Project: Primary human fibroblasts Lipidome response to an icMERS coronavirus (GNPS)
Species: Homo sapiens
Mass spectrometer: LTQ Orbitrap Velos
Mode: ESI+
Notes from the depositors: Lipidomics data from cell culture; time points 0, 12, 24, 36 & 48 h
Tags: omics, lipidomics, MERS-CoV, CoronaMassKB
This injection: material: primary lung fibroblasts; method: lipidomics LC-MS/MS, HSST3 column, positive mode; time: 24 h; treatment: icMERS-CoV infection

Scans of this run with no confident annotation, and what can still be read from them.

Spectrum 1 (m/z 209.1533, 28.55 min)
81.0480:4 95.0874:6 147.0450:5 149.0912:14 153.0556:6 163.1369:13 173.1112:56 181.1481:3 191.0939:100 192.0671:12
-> The ion is C13H21O2+. This scan alone may not settle the call. Much of the strong signal is not assigned to this ion.

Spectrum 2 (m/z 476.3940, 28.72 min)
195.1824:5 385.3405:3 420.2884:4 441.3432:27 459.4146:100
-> Best ion formula, uncertain: C26H54NO6+. This scan alone may not settle the call. Much of the strong signal is not assigned to this ion.

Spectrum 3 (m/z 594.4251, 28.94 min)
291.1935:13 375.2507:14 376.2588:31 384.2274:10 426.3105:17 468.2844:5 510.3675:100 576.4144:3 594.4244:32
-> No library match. Candidate ion formulas, none certain: C36H56N3O4+ 0.31.

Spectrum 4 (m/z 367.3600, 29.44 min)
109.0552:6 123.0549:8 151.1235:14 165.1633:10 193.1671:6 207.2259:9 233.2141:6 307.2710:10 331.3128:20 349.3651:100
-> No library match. No confident formula. Low-mass fragments fit 165.1633 C12H21+, 151.1235 C9H15N2+.

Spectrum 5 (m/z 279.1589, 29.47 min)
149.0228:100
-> Tentatively Dibutyl phthalate, CCCCOC(=O)c1ccccc1C(=O)OCCCC or a related isomer (C16H22O4, [M+H]+). Confidence 0.52.
Candidates for C16H22O4 [M+H]+, with the chance of each: 0.52 Dibutyl phthalate, CCCCOC(=O)c1ccccc1C(=O)OCCCC; 0.07 Diisobutyl phthalate, CC(C)COC(=O)c1ccccc1C(=O)OCC(C)C; 0.05 MEHP, CCCCC(CC)COC(=O)c1ccccc1C(=O)O; 0.36 something else
Peak formulas, by exact mass: 149.0228: C8H5O3+ (loss of C8H18O)

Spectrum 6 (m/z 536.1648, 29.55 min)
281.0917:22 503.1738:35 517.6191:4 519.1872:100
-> Reads as siloxane background ion. This scan alone may not settle the call. Confidence 0.93.

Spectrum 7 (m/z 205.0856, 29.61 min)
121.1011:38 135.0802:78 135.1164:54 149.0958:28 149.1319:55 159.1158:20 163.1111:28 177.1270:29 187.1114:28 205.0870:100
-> The ion is C12H13O3+.

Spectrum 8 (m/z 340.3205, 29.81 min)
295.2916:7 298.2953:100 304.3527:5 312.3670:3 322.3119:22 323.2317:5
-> Best ion formula, uncertain: C21H42NO2+. Much of the strong signal is not assigned to this ion.

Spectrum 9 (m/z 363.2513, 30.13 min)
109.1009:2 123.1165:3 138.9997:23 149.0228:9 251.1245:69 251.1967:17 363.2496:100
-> Likely Bis(2-ethylhexyl), CCCCC(CC)COC(=O)C=CC(=O)OCC(CC)CCCC or a close isomer (C20H36O4, [M+Na]+). Confidence 0.76.
Candidates for C20H36O4 [M+Na]+, with the chance of each: 0.38 Bis(2-ethylhexyl), CCCCC(CC)COC(=O)C=CC(=O)OCC(CC)CCCC; 0.07 2-Butenedioic acid (2Z)-, dioctyl ester, CCCCCCCCOC(=O)C=CC(=O)OCCCCCCCC; 0.03 bis(6-methylheptyl) (Z)-but-2-enedioate, CC(C)CCCCCOC(=O)C=CC(=O)OCCCCCC(C)C; 0.52 something else
Peak formulas, by exact mass: 363.2496: C20H36NaO4+ (precursor); 251.1967: C14H28NaO2+ (loss of C6H8O2); 251.1245: C12H20NaO4+ (loss of C8H16); 138.9997: C4H4NaO4+

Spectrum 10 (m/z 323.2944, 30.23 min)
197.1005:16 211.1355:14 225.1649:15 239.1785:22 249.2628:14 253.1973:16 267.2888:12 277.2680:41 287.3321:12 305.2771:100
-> The ion is C21H39O2+. This scan alone may not settle the call. Much of the strong signal is not assigned to this ion.

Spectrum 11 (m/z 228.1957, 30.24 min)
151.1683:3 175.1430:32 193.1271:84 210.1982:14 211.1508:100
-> The ion is C13H26NO2+. This scan alone may not settle the call. Much of the strong signal is not assigned to this ion.

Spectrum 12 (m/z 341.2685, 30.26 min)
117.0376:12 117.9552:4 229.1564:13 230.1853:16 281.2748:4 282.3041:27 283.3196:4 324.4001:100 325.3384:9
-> Best ion formula, uncertain: C20H37O4+. Another ion of the same compound would help confirm this. Much of the strong signal is not assigned to this ion.

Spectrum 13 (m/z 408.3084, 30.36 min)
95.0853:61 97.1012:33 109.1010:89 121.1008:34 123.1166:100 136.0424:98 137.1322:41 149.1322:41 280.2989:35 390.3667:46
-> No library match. No confident formula. Low-mass fragments fit 149.1322 C11H17+, 137.1322 C10H17+, 123.1166 C9H15+, 121.1008 C9H13+, 109.1010 C8H13+, 97.1012 C7H13+, 95.0853 C7H11+.

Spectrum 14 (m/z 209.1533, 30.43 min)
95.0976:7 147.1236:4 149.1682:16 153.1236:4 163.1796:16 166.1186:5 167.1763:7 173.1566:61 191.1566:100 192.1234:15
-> Best ion formula, uncertain: C13H21O2+. This scan alone may not settle the call. Much of the strong signal is not assigned to this ion.

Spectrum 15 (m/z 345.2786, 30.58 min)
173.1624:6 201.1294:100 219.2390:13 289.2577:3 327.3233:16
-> Best ion formula, uncertain: C23H37O2+. This scan alone may not settle the call.

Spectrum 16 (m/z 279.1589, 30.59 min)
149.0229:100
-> Tentatively Dibutyl phthalate, CCCCOC(=O)c1ccccc1C(=O)OCCCC or a related isomer (C16H22O4, [M+H]+). Class: Benzene and substituted derivatives. Confidence 0.52.
Candidates for C16H22O4 [M+H]+, with the chance of each: 0.52 Dibutyl phthalate, CCCCOC(=O)c1ccccc1C(=O)OCCCC; 0.07 Diisobutyl phthalate, CC(C)COC(=O)c1ccccc1C(=O)OCC(C)C; 0.05 MEHP, CCCCC(CC)COC(=O)c1ccccc1C(=O)O; 0.36 something else
Peak formulas, by exact mass: 149.0229: C8H5O3+ (loss of C8H18O)

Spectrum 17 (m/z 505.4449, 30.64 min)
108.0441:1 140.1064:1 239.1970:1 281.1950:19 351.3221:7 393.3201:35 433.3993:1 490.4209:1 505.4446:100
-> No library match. Candidate ion formulas, none certain: C29H61O6+ 0.45.

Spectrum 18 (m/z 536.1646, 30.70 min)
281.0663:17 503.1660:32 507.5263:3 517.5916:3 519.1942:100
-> Reads as siloxane background ion. This scan alone may not settle the call. Confidence 0.93.

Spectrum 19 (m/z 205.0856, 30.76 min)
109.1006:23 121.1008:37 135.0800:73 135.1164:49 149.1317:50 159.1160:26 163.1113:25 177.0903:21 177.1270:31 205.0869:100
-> The ion is C12H13O3+.

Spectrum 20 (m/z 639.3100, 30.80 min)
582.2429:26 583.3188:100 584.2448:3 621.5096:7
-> Best ion formula, uncertain: C44H39N4O+. This scan alone may not settle the call.

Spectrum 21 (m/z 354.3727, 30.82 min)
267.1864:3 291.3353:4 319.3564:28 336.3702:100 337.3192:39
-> Best ion formula, uncertain: C23H48NO+. This scan alone may not settle the call. Much of the strong signal is not assigned to this ion.

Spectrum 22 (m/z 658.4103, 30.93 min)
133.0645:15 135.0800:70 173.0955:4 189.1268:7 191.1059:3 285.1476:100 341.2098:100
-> Likely formula C41H52O6 ([M+NH4]+, ion C41H56NO6+). Class: Benzene and substituted derivatives. Confidence 0.87.
Candidates for C41H52O6 [M+NH4]+, with the chance of each: 0.22 CC(C)(C)c1ccc(OCC(O)COc2ccc(C(C)(C)c3ccc(OCC(O)COc4ccc(C(C)(C)C)cc4)cc3)cc2)cc1 (in silico); 0.78 something else
Peak formulas, by exact mass: 341.2098: C22H29O3+; 285.1476: C18H21O3+; 189.1268: C13H17O+; 135.0800: C9H11O+; 133.0645: C9H9O+

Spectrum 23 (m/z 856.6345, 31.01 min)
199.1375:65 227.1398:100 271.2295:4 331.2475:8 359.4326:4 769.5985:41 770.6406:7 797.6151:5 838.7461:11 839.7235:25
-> Best ion formula, uncertain: C44H90NO14+. This scan alone may not settle the call. Much of the strong signal is not assigned to this ion.

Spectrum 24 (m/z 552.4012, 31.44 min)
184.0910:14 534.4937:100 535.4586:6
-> Best ion formula, uncertain: C28H59NO7P+. Much of the strong signal is not assigned to this ion.

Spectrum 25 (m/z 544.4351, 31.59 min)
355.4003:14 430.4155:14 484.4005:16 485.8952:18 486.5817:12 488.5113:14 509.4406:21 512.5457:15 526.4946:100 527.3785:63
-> Best ion formula, uncertain: C34H58NO4+. This scan alone may not settle the call.

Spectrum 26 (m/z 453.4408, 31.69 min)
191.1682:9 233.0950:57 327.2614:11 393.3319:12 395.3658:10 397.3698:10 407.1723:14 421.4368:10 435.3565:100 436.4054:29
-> Best ion formula, uncertain: C28H57N2O2+. Another ion of the same compound would help confirm this.

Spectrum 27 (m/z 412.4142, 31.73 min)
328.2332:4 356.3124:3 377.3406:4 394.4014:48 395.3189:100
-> Best ion formula, uncertain: C26H54NO2+. Much of the strong signal is not assigned to this ion.

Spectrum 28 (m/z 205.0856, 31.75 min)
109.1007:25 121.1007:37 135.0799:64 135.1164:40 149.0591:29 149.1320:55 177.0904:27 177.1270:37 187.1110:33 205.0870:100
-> The ion is C12H13O3+.

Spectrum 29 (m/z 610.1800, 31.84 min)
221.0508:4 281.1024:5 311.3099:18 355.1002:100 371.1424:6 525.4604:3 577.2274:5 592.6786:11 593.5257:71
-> Reads as siloxane background ion. This scan alone may not settle the call. Confidence 0.93.

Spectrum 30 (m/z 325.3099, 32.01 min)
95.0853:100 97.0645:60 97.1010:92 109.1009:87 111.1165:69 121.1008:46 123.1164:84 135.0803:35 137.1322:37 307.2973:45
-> Likely formula C21H40O2 ([M+H]+, ion C21H41O2+). Confidence 0.89.
Peak formulas, by exact mass: 307.2973: C21H39O+ (loss of H2O); 137.1322: C10H17+ (loss of C11H24O2); 123.1164: C9H15+; 121.1008: C9H13+; 111.1165: C8H15+; 109.1009: C8H13+; 97.1010: C7H13+; 97.0645: C6H9O+; 95.0853: C7H11+

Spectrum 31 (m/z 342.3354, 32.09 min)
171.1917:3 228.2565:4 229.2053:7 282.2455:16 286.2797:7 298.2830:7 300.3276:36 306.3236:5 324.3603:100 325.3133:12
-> Best ion formula, uncertain: C21H44NO2+.

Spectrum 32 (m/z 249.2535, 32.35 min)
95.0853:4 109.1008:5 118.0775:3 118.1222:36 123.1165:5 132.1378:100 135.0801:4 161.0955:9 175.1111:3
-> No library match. No confident formula. Low-mass fragments fit 132.1378 C7H18NO+, 118.1222 C6H16NO+.

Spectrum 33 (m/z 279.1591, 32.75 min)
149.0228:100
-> Tentatively Dibutyl phthalate, CCCCOC(=O)c1ccccc1C(=O)OCCCC or a related isomer (C16H22O4, [M+H]+). Class: Benzene and substituted derivatives. Confidence 0.52.
Candidates for C16H22O4 [M+H]+, with the chance of each: 0.52 Dibutyl phthalate, CCCCOC(=O)c1ccccc1C(=O)OCCCC; 0.07 Diisobutyl phthalate, CC(C)COC(=O)c1ccccc1C(=O)OCC(C)C; 0.05 MEHP, CCCCC(CC)COC(=O)c1ccccc1C(=O)O; 0.36 something else
Peak formulas, by exact mass: 149.0228: C8H5O3+ (loss of C8H18O)

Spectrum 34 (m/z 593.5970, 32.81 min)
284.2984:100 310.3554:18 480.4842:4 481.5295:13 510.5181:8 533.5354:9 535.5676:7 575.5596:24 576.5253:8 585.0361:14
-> Best ion formula, uncertain: C38H77N2O2+. This scan alone may not settle the call. Much of the strong signal is not assigned to this ion.
